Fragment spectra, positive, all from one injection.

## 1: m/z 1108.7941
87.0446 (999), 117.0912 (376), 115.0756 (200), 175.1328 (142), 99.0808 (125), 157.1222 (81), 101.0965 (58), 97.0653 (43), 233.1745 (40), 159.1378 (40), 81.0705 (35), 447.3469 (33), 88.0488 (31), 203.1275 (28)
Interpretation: Small ions: 117.0912 C6H13O2+, 115.0756 C6H11O2+, 101.0965 C6H13O+, 99.0808 C6H11O+, 87.0446 C4H7O2+. No formula scored well. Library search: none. Elutes at 5.8 min.

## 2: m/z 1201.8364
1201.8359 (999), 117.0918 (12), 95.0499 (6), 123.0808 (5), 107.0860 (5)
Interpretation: Tentatively CC(O)COC(C)COC(C)COC(C)COC(C)COC(C)COC(C)COC(C)COC(C)COC(C)COC(C)COC(C)COC(C)COC(C)COC(C)COC(C)COC(C)COC(C)COC(C)COC(C)CO (C60H122O21, [M+Na]+). This ion alone may not settle the call. Elutes at 5.8 min.
Fragment ions: 95.0499 = C6H7O+ | 107.0860 = C8H11+ | 117.0918 = C6H13O2+ | 1201.8359 = precursor

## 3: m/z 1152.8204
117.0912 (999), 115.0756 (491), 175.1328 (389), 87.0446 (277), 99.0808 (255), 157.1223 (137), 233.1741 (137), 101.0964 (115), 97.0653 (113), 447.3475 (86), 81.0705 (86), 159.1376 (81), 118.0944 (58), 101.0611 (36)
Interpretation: Small ions: 157.1223 C9H17O2+, 117.0912 C6H13O2+, 115.0756 C6H11O2+, 101.0964 C6H13O+, 99.0808 C6H11O+, 97.0653 C6H9O+, 87.0446 C4H7O2+, 81.0705 C6H9+. No formula scored well. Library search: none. Elutes at 5.8 min.

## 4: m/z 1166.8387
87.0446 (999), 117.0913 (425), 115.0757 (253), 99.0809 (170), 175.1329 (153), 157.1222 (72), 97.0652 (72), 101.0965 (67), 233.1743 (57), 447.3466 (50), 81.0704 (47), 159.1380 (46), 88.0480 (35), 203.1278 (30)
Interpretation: Small ions: 157.1222 C9H17O2+, 117.0913 C6H13O2+, 115.0757 C6H11O2+, 101.0965 C6H13O+, 99.0809 C6H11O+, 97.0652 C6H9O+, 87.0446 C4H7O2+. No formula scored well. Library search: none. Elutes at 5.9 min.

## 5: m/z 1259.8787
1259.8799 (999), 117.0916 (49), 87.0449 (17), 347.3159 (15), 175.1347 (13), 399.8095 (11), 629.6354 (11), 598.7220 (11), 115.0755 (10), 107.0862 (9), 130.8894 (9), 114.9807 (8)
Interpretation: Likely CC(O)COC(C)COC(C)COC(C)COC(C)COC(C)COC(C)COC(C)COC(C)COC(C)COC(C)COC(C)COC(C)COC(C)COC(C)COC(C)COC(C)COC(C)COC(C)COC(C)COC(C)CO (C63H128O22, [M+Na]+). This ion alone may not settle the call. Elutes at 5.9 min.
Fragment ions: 87.0449 = C4H7O2+ | 107.0862 = C8H11+ | 115.0755 = C6H11O2+ | 117.0916 = C6H13O2+ | 347.3159 = C20H43O4+ | 1259.8799 = precursor

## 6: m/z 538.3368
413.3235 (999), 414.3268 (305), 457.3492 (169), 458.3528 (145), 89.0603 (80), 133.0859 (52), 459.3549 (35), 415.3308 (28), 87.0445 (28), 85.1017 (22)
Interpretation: Small ions: 133.0859 C6H13O3+, 89.0603 C4H9O2+. No formula scored well. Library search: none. Elutes at 6.0 min.

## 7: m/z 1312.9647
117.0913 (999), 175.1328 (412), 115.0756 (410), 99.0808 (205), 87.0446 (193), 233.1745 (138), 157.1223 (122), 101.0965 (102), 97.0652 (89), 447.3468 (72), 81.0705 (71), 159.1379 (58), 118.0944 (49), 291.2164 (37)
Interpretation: Tentatively CC(O)COC(C)COC(C)COC(C)COC(C)COC(C)COC(C)COC(C)COC(C)COC(C)COC(C)COC(C)COC(C)COC(C)COC(C)COC(C)COC(C)COC(C)COC(C)COC(C)COC(C)COC(C)CO (C66H134O23, [M+NH4]+). Elutes at 6.0 min.
Fragment ions: 81.0705 = C6H9+ | 87.0446 = C4H7O2+ | 97.0652 = C6H9O+ | 99.0808 = C6H11O+ | 101.0965 = C6H13O+ | 115.0756 = C6H11O2+ | 117.0913 = C6H13O2+ | 157.1223 = C9H17O2+ | 159.1379 = C9H19O2+ | 175.1328 = C9H19O3+ | 233.1745 = C12H25O4+ | 447.3468 = C28H47O4+
Candidates for C66H134O23 [M+NH4]+, with the chance of each: CC(O)COC(C)COC(C)COC(C)COC(C)COC(C)COC(C)COC(C)COC(C)COC(C)COC(C)COC(C)COC(C)COC(C)COC(C)COC(C)COC(C)COC(C)COC(C)COC(C)COC(C)COC(C)CO, p=0.64 | something else, p=0.36

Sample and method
Source given for the study: drinking fountain
Acquired on: Q Exactive
Preparation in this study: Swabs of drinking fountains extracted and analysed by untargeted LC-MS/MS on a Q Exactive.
Material: drinking fountain swab
Setting: public drinking fountain
Title: Wide MS Course Human Habitat Group 5
